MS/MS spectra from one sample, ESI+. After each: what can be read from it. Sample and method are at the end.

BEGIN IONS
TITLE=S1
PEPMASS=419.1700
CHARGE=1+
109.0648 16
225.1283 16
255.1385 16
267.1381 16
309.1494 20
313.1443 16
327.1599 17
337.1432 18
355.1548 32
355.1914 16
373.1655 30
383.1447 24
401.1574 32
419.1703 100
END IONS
Ion formula probably C22H27O8+. It comes off at 5.9 min.
Annotated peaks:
- 109.0648: C7H9O+
- 225.1283: C16H17O+
- 255.1385: C17H19O2+
- 267.1381: C18H19O2+
- 309.1494: C20H21O3+
- 313.1443: C19H21O4+
- 327.1599: C20H23O4+ loss of C2H4O4
- 337.1432: C21H21O4+ loss of CH6O4
- 355.1548: C21H23O5+ loss of CH2O2 + H2O
- 373.1655: C21H25O6+ loss of CH2O2
- 419.1703: C22H27O8+ (precursor)

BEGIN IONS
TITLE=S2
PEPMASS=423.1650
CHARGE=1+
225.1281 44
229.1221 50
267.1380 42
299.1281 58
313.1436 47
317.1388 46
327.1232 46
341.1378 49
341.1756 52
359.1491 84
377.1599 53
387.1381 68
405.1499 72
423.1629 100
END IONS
Ion C21H27O9+, likely [M+H]+ of C21H26O9; structure open. It comes off at 5.6 min.
Annotated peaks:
- 225.1281: C16H17O+
- 229.1221: C15H17O2+
- 267.1380: C18H19O2+
- 299.1281: C18H19O4+
- 313.1436: C19H21O4+
- 317.1388: C18H21O5+
- 327.1232: C19H19O5+ loss of C2H8O4
- 341.1378: C20H21O5+ loss of CH6O4
- 359.1491: C20H23O6+ loss of CH2O2 + H2O
- 377.1599: C20H25O7+ loss of CH2O2
- 423.1629: C21H27O9+ (precursor)

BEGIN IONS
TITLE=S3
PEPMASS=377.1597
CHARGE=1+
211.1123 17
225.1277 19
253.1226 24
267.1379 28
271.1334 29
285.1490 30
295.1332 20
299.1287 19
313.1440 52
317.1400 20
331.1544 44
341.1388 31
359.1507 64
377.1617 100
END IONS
Composition C20H25O7+; not identified further. It comes off at 5.4 min.
Annotated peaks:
- 211.1123: C15H15O+
- 225.1277: C16H17O+
- 253.1226: C17H17O2+
- 267.1379: C18H19O2+
- 271.1334: C17H19O3+
- 285.1490: C18H21O3+ loss of C2H4O4
- 295.1332: C19H19O3+ loss of CH6O4
- 299.1287: C18H19O4+ loss of C2H6O3
- 313.1440: C19H21O4+ loss of CH2O2 + H2O
- 331.1544: C19H23O5+ loss of CH2O2
- 341.1388: C20H21O5+ loss of 2 H2O
- 377.1617: C20H25O7+ (precursor)

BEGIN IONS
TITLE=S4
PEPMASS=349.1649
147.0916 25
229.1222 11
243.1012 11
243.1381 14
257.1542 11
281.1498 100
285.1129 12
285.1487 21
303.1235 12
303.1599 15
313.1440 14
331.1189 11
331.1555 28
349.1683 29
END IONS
Ion C19H25O6+, likely [M+H]+ of C19H24O6; structure open. It comes off at 5.3 min.
Annotated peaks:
- 229.1222: C15H17O2+
- 243.1012: C15H15O3+
- 243.1381: C16H19O2+
- 257.1542: C17H21O2+ loss of C2H4O4
- 285.1129: C17H17O4+ loss of C2H8O2
- 285.1487: C18H21O3+ loss of CH2O2 + H2O
- 303.1235: C17H19O5+ loss of C2H6O
- 303.1599: C18H23O4+ loss of CH2O2
- 313.1440: C19H21O4+ loss of 2 H2O
- 331.1555: C19H23O5+ loss of H2O
- 349.1683: C19H25O6+ (precursor)

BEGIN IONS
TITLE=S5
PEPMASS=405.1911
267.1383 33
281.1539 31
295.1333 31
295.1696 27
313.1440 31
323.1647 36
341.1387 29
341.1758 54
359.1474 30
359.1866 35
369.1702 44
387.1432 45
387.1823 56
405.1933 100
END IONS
Ion C22H29O7+, likely [M+H]+ of C22H28O7; structure open. It comes off at 6.1 min.
Annotated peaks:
- 267.1383: C18H19O2+
- 281.1539: C19H21O2+
- 295.1333: C19H19O3+
- 295.1696: C20H23O2+
- 313.1440: C19H21O4+ loss of C3H8O3
- 323.1647: C21H23O3+ loss of CH6O4
- 341.1387: C20H21O5+ loss of C2H8O2
- 341.1758: C21H25O4+ loss of CH2O2 + H2O
- 359.1866: C21H27O5+ loss of CH2O2
- 369.1702: C22H25O5+ loss of 2 H2O
- 405.1933: C22H29O7+ (precursor)

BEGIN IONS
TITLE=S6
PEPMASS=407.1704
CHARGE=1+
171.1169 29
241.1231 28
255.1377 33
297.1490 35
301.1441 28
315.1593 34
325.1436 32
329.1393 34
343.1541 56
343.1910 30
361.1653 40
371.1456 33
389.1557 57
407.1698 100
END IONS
Ion C21H27O8+, likely [M+H]+ of C21H26O8; structure open. It comes off at 6.3 min.
Annotated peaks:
- 171.1169: C13H15+
- 241.1231: C16H17O2+
- 255.1377: C17H19O2+
- 297.1490: C19H21O3+
- 301.1441: C18H21O4+
- 315.1593: C19H23O4+ loss of C2H4O4
- 325.1436: C20H21O4+ loss of CH6O4
- 329.1393: C19H21O5+ loss of C2H6O3
- 343.1541: C20H23O5+ loss of CH2O2 + H2O
- 361.1653: C20H25O6+ loss of CH2O2
- 407.1698: C21H27O8+ (precursor)

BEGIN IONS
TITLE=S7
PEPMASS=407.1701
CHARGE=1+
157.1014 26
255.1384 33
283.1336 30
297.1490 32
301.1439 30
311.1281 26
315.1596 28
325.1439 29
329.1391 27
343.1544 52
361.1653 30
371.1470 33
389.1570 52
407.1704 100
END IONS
Ion C21H27O8+, likely [M+H]+ of C21H26O8; structure open. It comes off at 6.2 min.
Annotated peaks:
- 157.1014: C12H13+
- 255.1384: C17H19O2+
- 283.1336: C18H19O3+
- 297.1490: C19H21O3+
- 301.1439: C18H21O4+
- 311.1281: C19H19O4+ loss of C2H8O4
- 315.1596: C19H23O4+ loss of C2H4O4
- 325.1439: C20H21O4+ loss of CH6O4
- 329.1391: C19H21O5+ loss of C2H6O3
- 343.1544: C20H23O5+ loss of CH2O2 + H2O
- 361.1653: C20H25O6+ loss of CH2O2
- 407.1704: C21H27O8+ (precursor)

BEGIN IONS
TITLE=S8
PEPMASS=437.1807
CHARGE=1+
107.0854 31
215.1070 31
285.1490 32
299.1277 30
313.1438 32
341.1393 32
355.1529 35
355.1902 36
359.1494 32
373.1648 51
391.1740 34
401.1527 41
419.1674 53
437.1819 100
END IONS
Composition C22H29O9+; not identified further. Class: Prenol lipids. It comes off at 6.2 min.
Annotated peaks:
- 107.0854: C8H11+
- 215.1070: C14H15O2+
- 285.1490: C18H21O3+
- 299.1277: C18H19O4+
- 313.1438: C19H21O4+
- 341.1393: C20H21O5+ loss of C2H8O4
- 355.1529: C21H23O5+ loss of CH6O4
- 359.1494: C20H23O6+ loss of C2H6O3
- 373.1648: C21H25O6+ loss of CH2O2 + H2O
- 391.1740: C21H27O7+ loss of CH2O2
- 437.1819: C22H29O9+ (precursor)

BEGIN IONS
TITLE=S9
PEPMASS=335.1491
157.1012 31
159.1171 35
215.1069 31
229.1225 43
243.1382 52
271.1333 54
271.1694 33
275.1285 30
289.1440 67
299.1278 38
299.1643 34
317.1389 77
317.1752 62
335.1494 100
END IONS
Ion C18H23O6+, likely [M+H]+ of C18H22O6; structure open. It comes off at 6.0 min.
Annotated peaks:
- 157.1012: C12H13+
- 159.1171: C12H15+
- 215.1069: C14H15O2+
- 229.1225: C15H17O2+
- 243.1382: C16H19O2+ loss of C2H4O4
- 271.1333: C17H19O3+ loss of CH2O2 + H2O
- 275.1285: C16H19O4+ loss of C2H4O2
- 289.1440: C17H21O4+ loss of CH2O2
- 299.1278: C18H19O4+ loss of 2 H2O
- 317.1389: C18H21O5+ loss of H2O
- 335.1494: C18H23O6+ (precursor)

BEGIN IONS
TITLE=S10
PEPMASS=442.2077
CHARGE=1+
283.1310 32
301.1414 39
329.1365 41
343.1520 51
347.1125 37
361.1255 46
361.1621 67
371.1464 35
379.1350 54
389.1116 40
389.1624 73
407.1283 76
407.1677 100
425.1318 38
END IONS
Composition C21H32NO9+; not identified further. A better scan would help confirm this. It comes off at 5.4 min.

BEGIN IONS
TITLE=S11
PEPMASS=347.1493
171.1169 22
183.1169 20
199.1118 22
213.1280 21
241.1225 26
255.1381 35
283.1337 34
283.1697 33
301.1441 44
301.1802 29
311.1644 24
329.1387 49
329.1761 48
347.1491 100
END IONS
Ion C19H23O6+, likely [M+H]+ of C19H22O6; structure open. It comes off at 6.3 min.
Structure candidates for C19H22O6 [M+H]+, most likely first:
- Gibberellic acid, C=C1CC23CC1(O)CCC2C12C=CC(O)C(C)(C(=O)O1)C2C3C(=O)O: 9%
- Ponalactone A, CC(C)C1OC(=O)C=C2C1=CC1OC(=O)C3(C)C(O)C4OC4C2(C)C13: 6%
- none of these: 85%
Annotated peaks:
- 171.1169: C13H15+
- 183.1169: C14H15+
- 199.1118: C14H15O+
- 213.1280: C15H17O+
- 241.1225: C16H17O2+
- 255.1381: C17H19O2+ loss of C2H4O4
- 283.1337: C18H19O3+ loss of CH2O2 + H2O
- 301.1441: C18H21O4+ loss of CH2O2
- 329.1387: C19H21O5+ loss of H2O
- 347.1491: C19H23O6+ (precursor)

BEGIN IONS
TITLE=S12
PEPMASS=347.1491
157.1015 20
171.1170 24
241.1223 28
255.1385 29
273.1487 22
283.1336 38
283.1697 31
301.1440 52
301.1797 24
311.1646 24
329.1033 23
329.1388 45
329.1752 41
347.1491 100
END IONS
Ion C19H23O6+, likely [M+H]+ of C19H22O6; structure open. It comes off at 6.1 min.
Structure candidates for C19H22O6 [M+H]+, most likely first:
- Gibberellic acid, C=C1CC23CC1(O)CCC2C12C=CC(O)C(C)(C(=O)O1)C2C3C(=O)O: 17%
- Ponalactone A, CC(C)C1OC(=O)C=C2C1=CC1OC(=O)C3(C)C(O)C4OC4C2(C)C13: 6%
- none of these: 77%
Annotated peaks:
- 157.1015: C12H13+
- 171.1170: C13H15+
- 241.1223: C16H17O2+
- 255.1385: C17H19O2+ loss of C2H4O4
- 273.1487: C17H21O3+ loss of C2H2O3
- 283.1336: C18H19O3+ loss of CH2O2 + H2O
- 301.1440: C18H21O4+ loss of CH2O2
- 329.1388: C19H21O5+ loss of H2O
- 347.1491: C19H23O6+ (precursor)

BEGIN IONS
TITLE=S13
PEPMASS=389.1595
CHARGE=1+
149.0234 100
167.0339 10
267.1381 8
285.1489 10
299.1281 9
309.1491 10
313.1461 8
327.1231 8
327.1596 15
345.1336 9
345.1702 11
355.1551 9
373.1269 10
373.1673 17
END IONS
Ion formula probably C21H25O7+. This ion alone may not settle the call. It comes off at 5.5 min.
Annotated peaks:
- 149.0234: C8H5O3+
- 167.0339: C8H7O4+
- 267.1381: C18H19O2+
- 285.1489: C18H21O3+
- 299.1281: C18H19O4+ loss of C3H6O3
- 309.1491: C20H21O3+ loss of CH4O4
- 327.1231: C19H19O5+ loss of C2H6O2
- 327.1596: C20H23O4+ loss of CH2O3
- 345.1336: C19H21O6+ loss of C2H4O
- 345.1702: C20H25O5+ loss of CO2

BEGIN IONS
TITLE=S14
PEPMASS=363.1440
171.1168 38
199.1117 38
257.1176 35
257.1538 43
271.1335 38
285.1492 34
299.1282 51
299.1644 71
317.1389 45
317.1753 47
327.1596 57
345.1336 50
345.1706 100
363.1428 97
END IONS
Ion C19H23O7+, likely [M+H]+ of C19H22O7; structure open. It comes off at 6.0 min.
Annotated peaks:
- 171.1168: C13H15+
- 199.1117: C14H15O+
- 257.1176: C16H17O3+
- 257.1538: C17H21O2+
- 271.1335: C17H19O3+ loss of C2H4O4
- 285.1492: C18H21O3+ loss of CH2O4
- 299.1282: C18H19O4+ loss of CH2O2 + H2O
- 317.1389: C18H21O5+ loss of CH2O2
- 345.1336: C19H21O6+ loss of H2O
- 363.1428: C19H23O7+ (precursor)

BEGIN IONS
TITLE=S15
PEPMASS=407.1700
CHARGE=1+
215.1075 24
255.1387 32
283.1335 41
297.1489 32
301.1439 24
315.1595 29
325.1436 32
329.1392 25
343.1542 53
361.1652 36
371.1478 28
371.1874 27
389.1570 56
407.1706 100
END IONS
Ion C21H27O8+, likely [M+H]+ of C21H26O8; structure open. It comes off at 6.1 min.
Annotated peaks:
- 215.1075: C14H15O2+
- 255.1387: C17H19O2+
- 283.1335: C18H19O3+
- 297.1489: C19H21O3+
- 301.1439: C18H21O4+
- 315.1595: C19H23O4+ loss of C2H4O4
- 325.1436: C20H21O4+ loss of CH6O4
- 329.1392: C19H21O5+ loss of C2H6O3
- 343.1542: C20H23O5+ loss of CH2O2 + H2O
- 361.1652: C20H25O6+ loss of CH2O2
- 371.1478: C21H23O6+ loss of 2 H2O
- 407.1706: C21H27O8+ (precursor)

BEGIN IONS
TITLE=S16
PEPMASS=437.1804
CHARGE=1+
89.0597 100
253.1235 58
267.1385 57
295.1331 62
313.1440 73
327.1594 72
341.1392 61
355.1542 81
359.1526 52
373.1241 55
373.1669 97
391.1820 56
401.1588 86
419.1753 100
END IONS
Ion C22H29O9+, likely [M+H]+ of C22H28O9; structure open. Class: Prenol lipids. It comes off at 5.3 min.
Annotated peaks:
- 89.0597: C4H9O2+
- 253.1235: C17H17O2+
- 267.1385: C18H19O2+
- 295.1331: C19H19O3+
- 313.1440: C19H21O4+
- 327.1594: C20H23O4+
- 341.1392: C20H21O5+ loss of C2H8O4
- 355.1542: C21H23O5+ loss of CH6O4
- 401.1588: C22H25O7+ loss of 2 H2O

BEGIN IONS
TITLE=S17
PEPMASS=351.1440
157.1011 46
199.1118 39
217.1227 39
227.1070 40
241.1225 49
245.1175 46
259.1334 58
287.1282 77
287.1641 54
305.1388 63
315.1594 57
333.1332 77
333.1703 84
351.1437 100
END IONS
Ion C18H23O7+, likely [M+H]+ of C18H22O7; structure open. It comes off at 5.9 min.
Annotated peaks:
- 157.1011: C12H13+
- 199.1118: C14H15O+
- 217.1227: C14H17O2+
- 227.1070: C15H15O2+
- 241.1225: C16H17O2+
- 245.1175: C15H17O3+
- 259.1334: C16H19O3+ loss of C2H4O4
- 287.1282: C17H19O4+ loss of CH2O2 + H2O
- 305.1388: C17H21O5+ loss of CH2O2
- 333.1332: C18H21O6+ loss of H2O
- 351.1437: C18H23O7+ (precursor)

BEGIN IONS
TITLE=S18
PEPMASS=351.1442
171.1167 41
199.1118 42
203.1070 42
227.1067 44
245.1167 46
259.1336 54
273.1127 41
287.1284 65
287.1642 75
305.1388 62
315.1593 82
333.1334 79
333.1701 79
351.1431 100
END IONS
Ion C18H23O7+, likely [M+H]+ of C18H22O7; structure open. It comes off at 6.0 min.
Annotated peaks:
- 171.1167: C13H15+
- 199.1118: C14H15O+
- 203.1070: C13H15O2+
- 227.1067: C15H15O2+
- 245.1167: C15H17O3+
- 259.1336: C16H19O3+ loss of C2H4O4
- 273.1127: C16H17O4+ loss of C2H6O3
- 287.1284: C17H19O4+ loss of CH2O2 + H2O
- 305.1388: C17H21O5+ loss of CH2O2
- 333.1334: C18H21O6+ loss of H2O
- 351.1431: C18H23O7+ (precursor)

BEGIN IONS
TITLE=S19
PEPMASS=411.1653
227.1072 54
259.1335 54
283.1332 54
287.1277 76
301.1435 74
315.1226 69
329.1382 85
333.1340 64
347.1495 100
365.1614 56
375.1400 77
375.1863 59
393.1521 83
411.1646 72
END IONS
[M+H]+ of C20H26O9; probably Bruceine D, CC1=CC(=O)C(O)C2(C)C1CC1OC(=O)C(O)C3(O)C4(C)OCC13C2C(O)C4O or a near isomer. It comes off at 5.7 min.
Annotated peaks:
- 227.1072: C15H15O2+
- 259.1335: C16H19O3+
- 283.1332: C18H19O3+
- 287.1277: C17H19O4+
- 301.1435: C18H21O4+
- 315.1226: C18H19O5+ loss of C2H8O4
- 329.1382: C19H21O5+ loss of CH6O4
- 333.1340: C18H21O6+ loss of C2H6O3
- 347.1495: C19H23O6+ loss of CH2O2 + H2O
- 411.1646: C20H27O9+ (precursor)

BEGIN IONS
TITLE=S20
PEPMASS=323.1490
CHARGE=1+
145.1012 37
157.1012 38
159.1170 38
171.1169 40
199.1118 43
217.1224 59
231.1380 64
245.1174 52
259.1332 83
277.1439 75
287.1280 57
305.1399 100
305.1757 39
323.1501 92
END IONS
Ion C17H23O6+, likely [M+H]+ of C17H22O6; structure open. It comes off at 5.8 min.
Annotated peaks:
- 145.1012: C11H13+
- 157.1012: C12H13+
- 159.1170: C12H15+
- 171.1169: C13H15+
- 199.1118: C14H15O+
- 217.1224: C14H17O2+
- 231.1380: C15H19O2+ loss of C2H4O4
- 245.1174: C15H17O3+ loss of C2H6O3
- 259.1332: C16H19O3+ loss of CH2O2 + H2O
- 277.1439: C16H21O4+ loss of CH2O2
- 287.1280: C17H19O4+ loss of 2 H2O
- 323.1501: C17H23O6+ (precursor)

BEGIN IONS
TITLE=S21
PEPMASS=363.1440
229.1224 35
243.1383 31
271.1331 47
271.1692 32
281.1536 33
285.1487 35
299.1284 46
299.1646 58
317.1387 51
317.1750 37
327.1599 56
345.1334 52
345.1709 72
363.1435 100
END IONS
Ion C19H23O7+, likely [M+H]+ of C19H22O7; structure open. It comes off at 5.8 min.
Annotated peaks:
- 229.1224: C15H17O2+
- 243.1383: C16H19O2+
- 271.1331: C17H19O3+ loss of C2H4O4
- 285.1487: C18H21O3+ loss of CH2O4
- 299.1284: C18H19O4+ loss of CH2O2 + H2O
- 317.1387: C18H21O5+ loss of CH2O2
- 345.1334: C19H21O6+ loss of H2O
- 363.1435: C19H23O7+ (precursor)

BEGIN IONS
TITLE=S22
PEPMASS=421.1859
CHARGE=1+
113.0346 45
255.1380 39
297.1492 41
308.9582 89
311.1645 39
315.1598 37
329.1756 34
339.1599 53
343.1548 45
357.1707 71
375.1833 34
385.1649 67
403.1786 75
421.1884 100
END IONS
Ion C22H29O8+, likely [M+H]+ of C22H28O8; structure open. It comes off at 6.1 min.
Annotated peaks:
- 255.1380: C17H19O2+
- 297.1492: C19H21O3+
- 311.1645: C20H23O3+
- 315.1598: C19H23O4+
- 329.1756: C20H25O4+ loss of C2H4O4
- 339.1599: C21H23O4+ loss of CH6O4
- 343.1548: C20H23O5+ loss of C2H6O3
- 357.1707: C21H25O5+ loss of CH2O2 + H2O
- 385.1649: C22H25O6+ loss of 2 H2O
- 421.1884: C22H29O8+ (precursor)

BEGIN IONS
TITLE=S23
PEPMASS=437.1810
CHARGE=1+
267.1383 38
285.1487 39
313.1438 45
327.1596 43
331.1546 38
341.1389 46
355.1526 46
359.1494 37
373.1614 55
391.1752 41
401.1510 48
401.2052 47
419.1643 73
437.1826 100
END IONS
Ion C22H29O9+, likely [M+H]+ of C22H28O9; structure open. Class: Prenol lipids. It comes off at 6.3 min.
Annotated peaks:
- 267.1383: C18H19O2+
- 285.1487: C18H21O3+
- 313.1438: C19H21O4+
- 327.1596: C20H23O4+
- 331.1546: C19H23O5+
- 341.1389: C20H21O5+ loss of C2H8O4
- 359.1494: C20H23O6+ loss of C2H6O3
- 391.1752: C21H27O7+ loss of CH2O2
- 437.1826: C22H29O9+ (precursor)

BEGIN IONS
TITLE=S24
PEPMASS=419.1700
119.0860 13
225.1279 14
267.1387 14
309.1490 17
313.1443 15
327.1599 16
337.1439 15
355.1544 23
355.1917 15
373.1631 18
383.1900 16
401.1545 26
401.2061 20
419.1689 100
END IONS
Composition C22H27O8+; not identified further. It comes off at 6.3 min.
Annotated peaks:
- 119.0860: C9H11+
- 225.1279: C16H17O+
- 267.1387: C18H19O2+
- 309.1490: C20H21O3+
- 313.1443: C19H21O4+
- 327.1599: C20H23O4+ loss of C2H4O4
- 337.1439: C21H21O4+ loss of CH6O4
- 355.1544: C21H23O5+ loss of CH2O2 + H2O
- 419.1689: C22H27O8+ (precursor)

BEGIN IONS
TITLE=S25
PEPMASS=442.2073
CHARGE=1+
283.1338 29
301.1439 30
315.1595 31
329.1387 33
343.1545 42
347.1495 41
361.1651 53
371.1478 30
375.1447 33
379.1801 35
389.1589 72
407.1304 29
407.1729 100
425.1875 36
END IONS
Ion C21H32NO9+, likely [M+NH4]+ of C21H28O9; structure open. It comes off at 5.9 min.
Annotated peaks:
- 283.1338: C18H19O3+
- 301.1439: C18H21O4+
- 315.1595: C19H23O4+
- 329.1387: C19H21O5+
- 343.1545: C20H23O5+ loss of CH9NO4
- 347.1495: C19H23O6+ loss of C2H9NO3
- 361.1651: C20H25O6+ loss of CH7NO3
- 371.1478: C21H23O6+ loss of H9NO3
- 375.1447: C20H23O7+ loss of CH9NO2
- 389.1589: C21H25O7+ loss of 2 H2O + NH3

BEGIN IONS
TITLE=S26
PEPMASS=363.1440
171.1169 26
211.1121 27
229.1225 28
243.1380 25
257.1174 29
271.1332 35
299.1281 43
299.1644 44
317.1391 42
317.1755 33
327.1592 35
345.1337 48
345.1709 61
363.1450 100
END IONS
Ion C19H23O7+, likely [M+H]+ of C19H22O7; structure open. It comes off at 5.6 min.
Annotated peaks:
- 171.1169: C13H15+
- 211.1121: C15H15O+
- 229.1225: C15H17O2+
- 243.1380: C16H19O2+
- 257.1174: C16H17O3+
- 271.1332: C17H19O3+ loss of C2H4O4
- 299.1281: C18H19O4+ loss of CH2O2 + H2O
- 317.1391: C18H21O5+ loss of CH2O2
- 345.1337: C19H21O6+ loss of H2O
- 363.1450: C19H23O7+ (precursor)

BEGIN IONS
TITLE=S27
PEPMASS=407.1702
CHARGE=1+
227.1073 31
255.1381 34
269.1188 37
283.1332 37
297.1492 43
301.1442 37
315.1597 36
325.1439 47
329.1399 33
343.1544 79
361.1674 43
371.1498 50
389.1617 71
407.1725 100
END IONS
Ion C21H27O8+, likely [M+H]+ of C21H26O8; structure open. It comes off at 5.3 min.
Annotated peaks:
- 227.1073: C15H15O2+
- 255.1381: C17H19O2+
- 283.1332: C18H19O3+
- 297.1492: C19H21O3+
- 301.1442: C18H21O4+
- 315.1597: C19H23O4+ loss of C2H4O4
- 325.1439: C20H21O4+ loss of CH6O4
- 329.1399: C19H21O5+ loss of C2H6O3
- 343.1544: C20H23O5+ loss of CH2O2 + H2O
- 371.1498: C21H23O6+ loss of 2 H2O
- 407.1725: C21H27O8+ (precursor)

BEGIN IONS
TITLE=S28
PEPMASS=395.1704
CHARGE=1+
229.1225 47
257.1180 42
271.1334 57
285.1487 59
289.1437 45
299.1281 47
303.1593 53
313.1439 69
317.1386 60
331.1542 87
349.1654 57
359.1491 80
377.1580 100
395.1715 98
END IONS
Ion C20H27O8+, likely [M+H]+ of C20H26O8; structure open. It comes off at 6.2 min.
Annotated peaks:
- 229.1225: C15H17O2+
- 257.1180: C16H17O3+
- 271.1334: C17H19O3+
- 285.1487: C18H21O3+
- 289.1437: C17H21O4+
- 299.1281: C18H19O4+ loss of C2H8O4
- 303.1593: C18H23O4+ loss of C2H4O4
- 313.1439: C19H21O4+ loss of CH6O4
- 317.1386: C18H21O5+ loss of C2H6O3
- 331.1542: C19H23O5+ loss of CH2O2 + H2O
- 349.1654: C19H25O6+ loss of CH2O2
- 359.1491: C20H23O6+ loss of 2 H2O
- 395.1715: C20H27O8+ (precursor)

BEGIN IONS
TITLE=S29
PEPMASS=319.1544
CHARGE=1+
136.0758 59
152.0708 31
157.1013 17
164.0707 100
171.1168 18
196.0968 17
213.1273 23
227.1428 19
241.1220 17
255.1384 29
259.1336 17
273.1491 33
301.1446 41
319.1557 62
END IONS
Ion C18H23O5+, likely [M+H]+ of C18H22O5; structure open. It comes off at 5.9 min.
Annotated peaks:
- 157.1013: C12H13+
- 171.1168: C13H15+
- 213.1273: C15H17O+
- 227.1428: C16H19O+ loss of C2H4O4
- 241.1220: C16H17O2+ loss of C2H6O3
- 255.1384: C17H19O2+ loss of CH2O2 + H2O
- 259.1336: C16H19O3+ loss of C2H4O2
- 273.1491: C17H21O3+ loss of CH2O2
- 301.1446: C18H21O4+ loss of H2O
- 319.1557: C18H23O5+ (precursor)

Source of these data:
Source given for the study: environmental samples
Mass spectrometer: Q Exactive
Sample: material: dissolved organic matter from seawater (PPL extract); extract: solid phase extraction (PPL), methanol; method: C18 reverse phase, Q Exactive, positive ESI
Data set: Lab ETNP 2017 and 2018
Tags: DOM, marine metabolomes
